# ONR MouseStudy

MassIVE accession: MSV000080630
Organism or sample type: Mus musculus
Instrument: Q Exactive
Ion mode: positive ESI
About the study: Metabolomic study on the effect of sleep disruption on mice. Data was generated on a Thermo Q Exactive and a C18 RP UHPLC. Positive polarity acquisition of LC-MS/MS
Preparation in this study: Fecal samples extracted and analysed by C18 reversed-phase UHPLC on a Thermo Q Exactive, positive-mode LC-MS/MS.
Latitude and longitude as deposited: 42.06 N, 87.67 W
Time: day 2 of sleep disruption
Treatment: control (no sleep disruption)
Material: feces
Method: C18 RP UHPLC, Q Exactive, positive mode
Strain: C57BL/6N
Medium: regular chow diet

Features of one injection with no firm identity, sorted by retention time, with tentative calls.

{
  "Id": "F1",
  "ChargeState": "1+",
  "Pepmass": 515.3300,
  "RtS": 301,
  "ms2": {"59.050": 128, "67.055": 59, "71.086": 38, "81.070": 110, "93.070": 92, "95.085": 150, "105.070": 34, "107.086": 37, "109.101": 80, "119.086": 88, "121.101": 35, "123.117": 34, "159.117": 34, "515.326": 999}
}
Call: Fragments with one fitting formula: 159.117 C12H15+, 123.117 C9H15+, 119.086 C9H11+, 109.101 C8H13+, 107.086 C8H11+, 105.070 C8H9+, 95.085 C7H11+, 93.070 C7H9+, 81.070 C6H9+, 71.086 C5H11+, 67.055 C5H7+, 59.050 C3H7O+. No formula scored well. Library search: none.

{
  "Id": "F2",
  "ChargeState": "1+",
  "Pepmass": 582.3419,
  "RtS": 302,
  "ms2": {"146.060": [899, "C9H8NO+"], "147.064": 77, "174.055": [537, "C10H8NO2+"], "175.058": 50, "192.065": [999, "C10H10NO3+"], "193.069": 93, "355.263": [288, "C24H35O2+"], "356.267": 77}
}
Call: Ion C34H48NO7+, likely [M+H]+ of C34H47NO7; structure open. This scan alone may not settle the call. Confidence 0.91.
Structure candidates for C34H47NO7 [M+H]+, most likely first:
- CC(CCC(=O)O)C1CCC2C3C(O)CC4CC(OC(=O)CC5C(=O)Nc6ccccc65)CCC4(C)C3CC(O)C12C (in silico), p=15%
- none of these, p=85%

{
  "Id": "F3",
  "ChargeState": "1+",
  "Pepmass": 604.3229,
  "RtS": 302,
  "ms2": {"214.048": [999, "C10H9NNaO3+"], "215.051": 93, "413.266": 213, "414.271": 56, "604.325": [279, "precursor"]}
}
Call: Tentative composition C34H47NNaO7+. Confidence 0.64.
Structure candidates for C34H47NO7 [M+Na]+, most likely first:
- CC(CCC(=O)O)C1CCC2C3C(O)CC4CC(OC(=O)CC5C(=O)Nc6ccccc65)CCC4(C)C3CC(O)C12C (in silico), p=23%
- none of these, p=77%

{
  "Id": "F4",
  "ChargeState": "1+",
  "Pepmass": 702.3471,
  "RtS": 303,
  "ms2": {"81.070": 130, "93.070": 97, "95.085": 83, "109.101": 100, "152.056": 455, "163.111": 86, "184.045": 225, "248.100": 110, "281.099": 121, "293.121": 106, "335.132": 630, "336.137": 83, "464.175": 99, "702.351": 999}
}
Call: Fragments with one fitting formula: 109.101 C8H13+, 95.085 C7H11+, 93.070 C7H9+, 81.070 C6H9+. No formula scored well. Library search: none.

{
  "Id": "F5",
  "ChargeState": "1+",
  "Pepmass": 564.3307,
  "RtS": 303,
  "ms2": {"81.070": [82, "C6H9+"], "95.085": [124, "C7H11+"], "109.101": [75, "C8H13+"], "119.086": [80, "C9H11+"], "121.101": 92, "146.060": [864, "C9H8NO+"], "147.063": 81, "159.117": [77, "C12H15+"], "174.055": [602, "C10H8NO2+"], "192.066": [999, "C10H10NO3+"], "193.069": 90, "249.184": [94, "C16H25O2+"], "355.263": [584, "C24H35O2+"], "356.268": 142}
}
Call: Tentative composition C34H46NO6+. Confidence 0.56.

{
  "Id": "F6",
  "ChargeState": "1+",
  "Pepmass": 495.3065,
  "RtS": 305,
  "ms2": {"69.070": [41, "C5H9+"], "81.070": [134, "C6H9+"], "95.086": [117, "C7H11+"], "109.101": [69, "C8H13+"], "121.101": 40, "135.117": [37, "C10H15+"], "137.133": [54, "C10H17+"], "165.091": [197, "C10H13O2+"], "179.071": [54, "C10H11O3+"], "205.123": [53, "C13H17O2+"], "327.193": 81, "355.188": 72, "411.251": 87, "495.307": [999, "precursor"]}
}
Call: Ion C29H44NaO5+, likely [M+Na]+ of C29H44O5; structure open. This ion alone may not settle the call. Confidence 0.74.

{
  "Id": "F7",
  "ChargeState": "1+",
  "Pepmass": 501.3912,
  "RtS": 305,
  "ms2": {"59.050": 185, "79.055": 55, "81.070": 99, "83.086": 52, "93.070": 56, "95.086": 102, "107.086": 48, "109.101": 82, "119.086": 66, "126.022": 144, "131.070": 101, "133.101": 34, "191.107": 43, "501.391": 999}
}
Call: Fragments with one fitting formula: 119.086 C9H11+, 109.101 C8H13+, 107.086 C8H11+, 95.086 C7H11+, 93.070 C7H9+, 83.086 C6H11+, 81.070 C6H9+, 79.055 C6H7+, 59.050 C3H7O+. No formula scored well. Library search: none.

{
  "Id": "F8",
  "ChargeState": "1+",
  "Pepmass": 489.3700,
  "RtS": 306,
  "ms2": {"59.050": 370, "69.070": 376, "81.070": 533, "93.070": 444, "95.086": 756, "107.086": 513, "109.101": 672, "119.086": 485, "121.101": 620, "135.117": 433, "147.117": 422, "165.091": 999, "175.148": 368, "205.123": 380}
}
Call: Fragments with one fitting formula: 147.117 C11H15+, 135.117 C10H15+, 119.086 C9H11+, 109.101 C8H13+, 107.086 C8H11+, 95.086 C7H11+, 93.070 C7H9+, 81.070 C6H9+, 69.070 C5H9+, 59.050 C3H7O+. Ranked ion formulas (unconfirmed): C34H49O2+ (100% of fragment height). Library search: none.

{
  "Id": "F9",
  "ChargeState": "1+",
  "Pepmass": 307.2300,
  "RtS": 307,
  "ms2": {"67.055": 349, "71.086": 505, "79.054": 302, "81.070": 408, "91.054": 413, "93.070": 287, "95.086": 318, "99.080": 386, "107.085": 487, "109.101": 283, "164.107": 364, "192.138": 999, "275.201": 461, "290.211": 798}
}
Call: Fragments with one fitting formula: 107.085 C8H11+, 95.086 C7H11+, 93.070 C7H9+, 91.054 C7H7+, 81.070 C6H9+, 79.054 C6H7+, 71.086 C5H11+, 67.055 C5H7+. Commonly read as 91.054 (benzyl or tropylium), though other structures fit. No formula scored well. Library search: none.

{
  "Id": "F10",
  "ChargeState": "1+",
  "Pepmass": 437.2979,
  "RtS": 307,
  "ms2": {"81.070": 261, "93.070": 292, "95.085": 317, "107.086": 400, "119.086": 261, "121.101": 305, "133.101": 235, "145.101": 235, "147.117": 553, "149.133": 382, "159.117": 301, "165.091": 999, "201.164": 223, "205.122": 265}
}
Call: Fragments with one fitting formula: 159.117 C12H15+, 149.133 C11H17+, 147.117 C11H15+, 145.101 C11H13+, 133.101 C10H13+, 119.086 C9H11+, 107.086 C8H11+, 95.085 C7H11+, 93.070 C7H9+, 81.070 C6H9+. Ranked ion formulas (unconfirmed): C24H41N2O5+ (100% of fragment height). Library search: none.

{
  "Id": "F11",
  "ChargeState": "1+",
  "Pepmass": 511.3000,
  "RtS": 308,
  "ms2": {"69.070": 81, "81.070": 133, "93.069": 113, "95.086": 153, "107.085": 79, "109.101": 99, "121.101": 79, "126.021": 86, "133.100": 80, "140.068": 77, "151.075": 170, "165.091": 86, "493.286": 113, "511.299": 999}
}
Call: Fragments with one fitting formula: 109.101 C8H13+, 95.086 C7H11+, 81.070 C6H9+, 69.070 C5H9+. No formula scored well. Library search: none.

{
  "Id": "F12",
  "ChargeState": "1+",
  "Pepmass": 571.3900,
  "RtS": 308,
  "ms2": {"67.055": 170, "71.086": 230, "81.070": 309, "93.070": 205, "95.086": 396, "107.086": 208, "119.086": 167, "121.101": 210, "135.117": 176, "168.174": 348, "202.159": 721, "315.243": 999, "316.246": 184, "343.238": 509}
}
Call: Fragments with one fitting formula: 168.174 C11H22N+, 135.117 C10H15+, 119.086 C9H11+, 107.086 C8H11+, 95.086 C7H11+, 93.070 C7H9+, 81.070 C6H9+, 71.086 C5H11+, 67.055 C5H7+. No formula scored well. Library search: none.

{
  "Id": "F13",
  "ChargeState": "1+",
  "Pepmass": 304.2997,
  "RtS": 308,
  "ms2": {"58.066": [187, "C3H8N+"], "91.054": [571, "C7H7+"], "92.058": 39, "212.237": [294, "C14H30N+ loss of C7H8"], "213.241": 47, "304.299": [999, "precursor"]}
}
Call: [M]+ of C21H38N; probably Benzododecinium, CCCCCCCCCCCC[N+](C)(C)Cc1ccccc1 or a near isomer. Confidence 0.81.
Structure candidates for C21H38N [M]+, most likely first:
- Benzododecinium, CCCCCCCCCCCC[N+](C)(C)Cc1ccccc1, p=81%
- none of these, p=19%

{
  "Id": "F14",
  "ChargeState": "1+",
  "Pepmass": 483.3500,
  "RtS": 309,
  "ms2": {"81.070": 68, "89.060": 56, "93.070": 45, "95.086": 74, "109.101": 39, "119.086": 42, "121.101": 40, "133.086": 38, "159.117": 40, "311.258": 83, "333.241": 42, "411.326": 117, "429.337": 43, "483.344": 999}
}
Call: Fragments with one fitting formula: 159.117 C12H15+, 119.086 C9H11+, 109.101 C8H13+, 95.086 C7H11+, 93.070 C7H9+, 89.060 C4H9O2+, 81.070 C6H9+. Commonly read as 89.060 (polyethylene glycol unit), though other structures fit. No formula scored well. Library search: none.

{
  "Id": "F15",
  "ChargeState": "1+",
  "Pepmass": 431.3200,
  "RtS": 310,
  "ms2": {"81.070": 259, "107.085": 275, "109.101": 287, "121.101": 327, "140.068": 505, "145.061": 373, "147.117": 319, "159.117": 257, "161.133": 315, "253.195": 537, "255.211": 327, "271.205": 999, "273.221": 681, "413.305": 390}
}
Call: Fragments with one fitting formula: 161.133 C12H17+, 159.117 C12H15+, 147.117 C11H15+, 109.101 C8H13+, 107.085 C8H11+, 81.070 C6H9+. No formula scored well. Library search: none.

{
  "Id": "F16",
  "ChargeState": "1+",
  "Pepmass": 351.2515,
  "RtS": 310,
  "ms2": {"81.070": [27, "C6H9+"], "95.086": [29, "C7H11+"], "123.044": [576, "C7H7O2+"], "124.047": 37, "163.076": [26, "C10H11O2+ loss of C11H24O2"], "305.247": [24, "C20H33O2+ loss of CH2O2"], "333.242": [257, "C21H33O3+ loss of H2O"], "334.246": 69, "351.251": [999, "precursor"]}
}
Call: Tentative composition C21H35O4+. This scan alone may not settle the call. Confidence 0.90.

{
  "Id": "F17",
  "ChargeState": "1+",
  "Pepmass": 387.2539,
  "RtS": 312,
  "ms2": {"59.061": 398, "81.070": [207, "C6H9+"], "85.029": [344, "C4H5O2+"], "93.070": [116, "C7H9+"], "95.085": [184, "C7H11+"], "107.086": [110, "C8H11+"], "109.101": [187, "C8H13+"], "123.117": [108, "C9H15+"], "133.065": [149, "C9H9O+"], "161.132": [108, "C12H17+"], "165.091": [999, "C10H13O2+"], "203.107": [397, "C13H15O2+ loss of C11H20O2"], "205.123": [331, "C13H17O2+ loss of C11H18O2"], "387.252": [286, "precursor"]}
}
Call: [M+H]+ of C24H34O4; a weak lead is 9'-Carboxy-alpha-tocotrienol, CC(=CCCC1(C)CCc2c(C)c(O)c(C)c(C)c2O1)CCC=C(C)C(=O)O or something close to it. Confidence 0.51.
Structure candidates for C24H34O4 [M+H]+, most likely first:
- 9'-Carboxy-alpha-tocotrienol, CC(=CCCC1(C)CCc2c(C)c(O)c(C)c(C)c2O1)CCC=C(C)C(=O)O, p=35%
- CC(C)=CCCC(C)=CCOC(=O)C1(C)CCc2c(C)c(O)c(C)c(C)c2O1, p=10%
- CC(=CCCC1(C)CCc2cc(O)cc(C)c2O1)CCC=C(C)CCC(=O)O, p=7%
- none of these, p=48%

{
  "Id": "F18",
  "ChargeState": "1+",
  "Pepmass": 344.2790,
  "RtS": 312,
  "ms2": {"69.070": [246, "C5H9+"], "71.086": [451, "C5H11+"], "81.070": [367, "C6H9+"], "83.086": [249, "C6H11+"], "93.070": [363, "C7H9+"], "95.086": [278, "C7H11+"], "97.101": [642, "C7H13+"], "99.080": [454, "C6H11O+"], "107.086": [367, "C8H11+"], "109.101": [269, "C8H13+"], "125.096": [771, "C8H13O+"], "203.128": [999, "C10H19O4+ loss of C9H19N"], "277.216": [640, "C18H29O2+ loss of CH9NO2"], "309.242": [277, "C19H33O3+ loss of H2O + NH3"]}
}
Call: Ion C19H38NO4+, likely [M+NH4]+ of C19H34O4; structure open. Confidence 0.88.

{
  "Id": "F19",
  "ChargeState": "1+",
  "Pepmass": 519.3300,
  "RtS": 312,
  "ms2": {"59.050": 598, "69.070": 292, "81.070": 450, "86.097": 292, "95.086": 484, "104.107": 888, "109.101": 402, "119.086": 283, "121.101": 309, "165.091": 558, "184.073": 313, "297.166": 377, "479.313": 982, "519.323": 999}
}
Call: Fragments with one fitting formula: 119.086 C9H11+, 109.101 C8H13+, 104.107 C5H14NO+, 95.086 C7H11+, 86.097 C5H12N+, 81.070 C6H9+, 69.070 C5H9+, 59.050 C3H7O+. Commonly read as 104.107 (choline), though other structures fit. No formula scored well. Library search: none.

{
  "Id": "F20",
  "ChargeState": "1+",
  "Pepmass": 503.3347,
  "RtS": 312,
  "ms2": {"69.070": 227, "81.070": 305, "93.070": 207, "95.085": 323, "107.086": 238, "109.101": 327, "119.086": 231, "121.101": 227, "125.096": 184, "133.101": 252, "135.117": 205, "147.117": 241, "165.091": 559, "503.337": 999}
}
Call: Fragments with one fitting formula: 147.117 C11H15+, 135.117 C10H15+, 133.101 C10H13+, 119.086 C9H11+, 109.101 C8H13+, 107.086 C8H11+, 95.085 C7H11+, 93.070 C7H9+, 81.070 C6H9+, 69.070 C5H9+. No formula scored well. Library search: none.

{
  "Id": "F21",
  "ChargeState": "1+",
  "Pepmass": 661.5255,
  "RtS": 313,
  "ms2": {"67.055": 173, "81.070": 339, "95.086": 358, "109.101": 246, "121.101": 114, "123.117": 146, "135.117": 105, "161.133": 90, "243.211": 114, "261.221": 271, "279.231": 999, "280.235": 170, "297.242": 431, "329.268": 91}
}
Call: Ranked ion formulas (unconfirmed): C37H73O9+ (92% of fragment height). If right, neutral C37H72O9, [M+H]+. Under C37H73O9+: main product ions: 329.268 C19H37O4+, 297.242 C18H33O3+, 279.231 C18H31O2+, 261.221 C18H29O+, 243.211 C18H27+, 161.133 C12H17+, 135.117 C10H15+, 123.117 C9H15+, 109.101 C8H13+, 95.086 C7H11+, 81.070 C6H9+, 67.055 C5H7+. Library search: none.

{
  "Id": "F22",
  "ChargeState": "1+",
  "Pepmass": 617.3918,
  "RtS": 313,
  "ms2": {"59.050": [94, "C3H7O+"], "59.061": 96, "81.070": [100, "C6H9+"], "95.086": [115, "C7H11+"], "107.086": [40, "C8H11+"], "109.101": [99, "C8H13+"], "121.101": 100, "133.102": [61, "C10H13+"], "140.068": 284, "145.101": [63, "C11H13+"], "148.004": 75, "277.089": [507, "C9H18NaO8+"], "525.338": [129, "C27H50NaO8+ loss of C3H8O3"], "617.389": [999, "precursor"]}
}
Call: Tentative composition C30H58NaO11+. This ion alone may not settle the call. Confidence 0.68.

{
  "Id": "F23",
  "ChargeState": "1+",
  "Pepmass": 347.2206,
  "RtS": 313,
  "ms2": {"67.055": [95, "C5H7+"], "69.070": [89, "C5H9+"], "81.070": [194, "C6H9+"], "83.086": [96, "C6H11+"], "93.070": [71, "C7H9+"], "95.086": [208, "C7H11+"], "107.085": [76, "C8H11+"], "109.101": [136, "C8H13+"], "121.101": 114, "123.117": [110, "C9H15+"], "135.117": [95, "C10H15+"], "149.133": [81, "C11H17+ loss of C8H15NaO4"], "279.232": 152, "347.220": [999, "precursor"]}
}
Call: Tentative composition C19H32NaO4+. Confidence 0.54.

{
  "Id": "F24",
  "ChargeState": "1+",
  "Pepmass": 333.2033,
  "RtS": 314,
  "ms2": {"58.066": 105, "69.070": [22, "C5H9+"], "81.070": [32, "C6H9+"], "91.054": [281, "C7H7+"], "92.058": 20, "95.086": [45, "C7H11+"], "109.101": [22, "C8H13+"], "149.132": [22, "C11H17+ loss of C7H13NaO4"], "195.100": [44, "C9H16NaO3+ loss of C9H14O"], "240.269": 133, "241.272": 34, "315.193": [366, "C18H28NaO3+ loss of H2O"], "316.197": 80, "333.203": [999, "precursor"]}
}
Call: Tentative composition C18H30NaO4+. This ion alone may not settle the call. Confidence 0.90.

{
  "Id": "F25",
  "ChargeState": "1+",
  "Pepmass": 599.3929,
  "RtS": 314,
  "ms2": {"81.070": [242, "C6H9+"], "95.086": [363, "C7H11+"], "109.101": [239, "C8H13+"], "121.101": 260, "127.039": [999, "C6H7O3+"], "133.101": [242, "C10H13+"], "140.068": 329, "147.117": [313, "C11H15+"], "159.117": [232, "C12H15+"], "161.133": [239, "C12H17+"], "173.133": [234, "C13H17+"], "175.148": [275, "C13H19+"], "203.143": [281, "C14H19O+"], "203.180": [239, "C15H23+"]}
}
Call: Ion C36H55O7+, likely [M+H]+ of C36H54O7; structure open. Confidence 0.72.

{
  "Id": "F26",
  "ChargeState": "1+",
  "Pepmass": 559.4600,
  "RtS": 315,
  "ms2": {"59.050": [347, "C3H7O+"], "69.070": [434, "C5H9+"], "81.070": [510, "C6H9+"], "83.086": [403, "C6H11+"], "95.085": [434, "C7H11+"], "97.101": [499, "C7H13+"], "107.086": [294, "C8H11+"], "109.101": [406, "C8H13+"], "121.101": 395, "135.117": [329, "C10H15+"], "217.195": [671, "C16H25+"], "235.205": [733, "C16H27O+"], "253.216": [999, "C16H29O2+"], "271.227": [377, "C16H31O3+"]}
}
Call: Tentative composition C32H63O7+. This ion alone may not settle the call. Confidence 0.63.

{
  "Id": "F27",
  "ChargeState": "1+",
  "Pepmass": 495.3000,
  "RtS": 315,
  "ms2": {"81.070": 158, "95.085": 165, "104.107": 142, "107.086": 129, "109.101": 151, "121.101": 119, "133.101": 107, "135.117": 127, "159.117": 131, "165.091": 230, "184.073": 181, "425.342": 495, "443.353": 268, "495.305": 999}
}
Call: Fragments with one fitting formula: 159.117 C12H15+, 135.117 C10H15+, 133.101 C10H13+, 109.101 C8H13+, 107.086 C8H11+, 104.107 C5H14NO+, 95.085 C7H11+, 81.070 C6H9+. Commonly read as 104.107 (choline), though other structures fit. No formula scored well. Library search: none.

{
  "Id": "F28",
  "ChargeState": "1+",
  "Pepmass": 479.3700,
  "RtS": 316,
  "ms2": {"69.070": [169, "C5H9+"], "81.070": [204, "C6H9+"], "83.086": [89, "C6H11+"], "95.086": [232, "C7H11+"], "104.107": 100, "109.101": [129, "C8H13+"], "123.117": [112, "C9H15+"], "137.132": [109, "C10H17+"], "165.091": [999, "C10H13O2+"], "166.094": 106, "205.122": [184, "C13H17O2+"], "308.294": 385, "356.150": 127, "425.342": [150, "C29H45O2+ loss of 3 H2O"]}
}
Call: [M+H]+ of C29H50O5; a weak lead is Cc1c(C)c2c(c(C)c1O)CCC(C)(CCCC(C)CCCC(C)(O)CCC(O)C(C)(C)O)O2 or something close to it. Confidence 0.51.
Structure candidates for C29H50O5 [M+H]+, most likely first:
- Cc1c(C)c2c(c(C)c1O)CCC(C)(CCCC(C)CCCC(C)(O)CCC(O)C(C)(C)O)O2, p=11%
- CCC(O)C(O)CCC(C)(O)CCCC(C)CCCC1(C)CCc2c(C)c(O)c(C)c(C)c2O1, p=6%
- Cc1c(C)c2c(c(C)c1O)CCC(C)(CCCC(CO)CCCC(CO)CCCC(C)CO)O2, p=4%
- none of these, p=79%

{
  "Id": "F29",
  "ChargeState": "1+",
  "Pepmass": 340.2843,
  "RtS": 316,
  "ms2": {"67.055": [173, "C5H7+"], "69.070": [142, "C5H9+"], "71.086": [159, "C5H11+"], "81.070": [273, "C6H9+"], "93.070": [201, "C7H9+"], "95.086": [284, "C7H11+"], "99.080": [171, "C6H11O+"], "107.086": [205, "C8H11+"], "121.101": 236, "135.117": [252, "C10H15+"], "151.112": [148, "C10H15O+ loss of C10H23NO2"], "179.143": [745, "C12H19O+ loss of C8H19NO2"], "277.216": [999, "C18H29O2+ loss of C2H9NO"], "278.219": 238}
}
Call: Ion C20H38NO3+, likely [M+NH4]+ of C20H34O3; structure open. Confidence 0.86.
Structure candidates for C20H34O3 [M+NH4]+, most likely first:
- ethyl 9-(5-pentylfuran-2-yl)nonanoate, CCCCCc1ccc(CCCCCCCCC(=O)OCC)o1, p=30%
- 11-(5-pentylfuran-2-yl)undecanoic acid, CCCCCc1ccc(CCCCCCCCCCC(=O)O)o1, p=4%
- none of these, p=66%
